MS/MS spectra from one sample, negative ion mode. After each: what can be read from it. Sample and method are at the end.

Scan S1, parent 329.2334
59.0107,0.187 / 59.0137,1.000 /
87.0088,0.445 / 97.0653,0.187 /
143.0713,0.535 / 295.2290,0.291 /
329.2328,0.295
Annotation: Composition C18H33O5-; not identified further. A better scan would help confirm this. The spectrum may be mixed. Observed at 1.1 min. Energy setting: 30.
Peak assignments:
  59.0137 = C2H3O2-
  87.0088 = C3H3O3-
  97.0653 = C6H9O-
  143.0713 = C7H11O3-
  329.2328 = C18H33O5- precursor

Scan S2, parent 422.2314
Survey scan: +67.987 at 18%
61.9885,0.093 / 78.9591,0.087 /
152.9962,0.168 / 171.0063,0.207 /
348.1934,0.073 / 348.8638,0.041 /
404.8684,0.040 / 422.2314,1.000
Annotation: Ion formula probably C19H37NO7P-. Observed at 1.1 min. Energy setting: 30.
Peak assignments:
  78.9591 = O3P-
  152.9962 = C3H6O5P-
  171.0063 = C3H8O6P-
  422.2314 = C19H37NO7P- precursor

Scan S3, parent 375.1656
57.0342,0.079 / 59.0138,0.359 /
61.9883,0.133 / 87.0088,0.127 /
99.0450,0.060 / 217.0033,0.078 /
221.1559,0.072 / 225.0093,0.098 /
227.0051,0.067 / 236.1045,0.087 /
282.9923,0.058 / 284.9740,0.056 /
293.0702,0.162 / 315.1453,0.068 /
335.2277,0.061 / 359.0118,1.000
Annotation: Ion formula probably C17H27O9-. A better scan would help confirm this. The spectrum may be mixed. Observed at 1.1 min. Energy setting: 30.

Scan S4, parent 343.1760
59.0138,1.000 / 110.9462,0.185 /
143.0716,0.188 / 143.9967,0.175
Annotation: Ion formula probably C17H27O7-. The spectrum may be mixed. Observed at 1.1 min. Energy setting: 30.
Peak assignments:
  59.0138 = C2H3O2-
  143.0716 = C7H11O3-

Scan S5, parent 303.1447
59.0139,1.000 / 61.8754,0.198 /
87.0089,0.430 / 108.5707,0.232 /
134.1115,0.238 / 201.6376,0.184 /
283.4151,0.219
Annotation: Ion formula probably C14H23O7-. The spectrum may be mixed. Observed at 1.1 min. Energy setting: 30.
Peak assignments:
  59.0139 = C2H3O2-
  87.0089 = C3H3O3-

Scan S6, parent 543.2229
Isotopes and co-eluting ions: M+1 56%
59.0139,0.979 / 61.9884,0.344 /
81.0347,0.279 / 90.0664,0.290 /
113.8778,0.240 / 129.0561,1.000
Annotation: No formula scored well. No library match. Observed at 1.1 min. Energy setting: 30.

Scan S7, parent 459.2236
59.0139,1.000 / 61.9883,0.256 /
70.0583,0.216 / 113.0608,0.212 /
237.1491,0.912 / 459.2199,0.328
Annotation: Ion formula probably C22H35O10-. A better scan would help confirm this. The spectrum may be mixed. Observed at 1.1 min. Energy setting: 30.
Peak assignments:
  59.0139 = C2H3O2-
  113.0608 = C6H9O2-
  237.1491 = C14H21O3-
  459.2199 = C22H35O10- precursor

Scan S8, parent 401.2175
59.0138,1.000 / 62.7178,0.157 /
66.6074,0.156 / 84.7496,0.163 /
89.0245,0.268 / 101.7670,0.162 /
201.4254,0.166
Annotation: Composition C20H33O8-; not identified further. A better scan would help confirm this. The spectrum may be mixed. Observed at 1.1 min. Energy setting: 30.
Peak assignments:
  59.0138 = C2H3O2-
  89.0245 = C3H5O3-

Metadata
Acquired on: Thermo Orbitrap ID-X Tribrid
Run type: pooled QC
Method: negative mode lipidomics, C18
This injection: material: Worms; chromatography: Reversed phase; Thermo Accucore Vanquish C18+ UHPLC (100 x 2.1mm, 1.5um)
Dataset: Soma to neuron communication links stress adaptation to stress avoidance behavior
